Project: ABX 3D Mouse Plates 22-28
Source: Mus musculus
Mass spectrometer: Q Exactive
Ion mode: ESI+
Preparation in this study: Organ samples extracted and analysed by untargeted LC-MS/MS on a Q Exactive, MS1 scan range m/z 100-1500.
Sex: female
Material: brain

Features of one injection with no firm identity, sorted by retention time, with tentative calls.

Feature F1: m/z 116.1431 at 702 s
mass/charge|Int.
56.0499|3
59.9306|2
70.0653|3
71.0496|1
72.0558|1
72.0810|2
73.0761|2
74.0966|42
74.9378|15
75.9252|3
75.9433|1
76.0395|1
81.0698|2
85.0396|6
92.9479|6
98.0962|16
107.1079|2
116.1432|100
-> Likely formula C7H17N ([M+H]+, ion C7H18N+).

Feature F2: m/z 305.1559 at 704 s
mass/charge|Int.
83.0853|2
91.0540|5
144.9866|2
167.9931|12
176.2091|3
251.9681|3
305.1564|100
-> The ion is C12H26NaO7+. Another ion of the same compound would help confirm this.

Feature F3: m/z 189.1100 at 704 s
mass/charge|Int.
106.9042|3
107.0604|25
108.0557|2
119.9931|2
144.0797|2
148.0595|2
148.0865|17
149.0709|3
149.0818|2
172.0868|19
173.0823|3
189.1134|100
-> By mass alone: 108.0557 C5H6N3+, 107.0604 C6H7N2+.
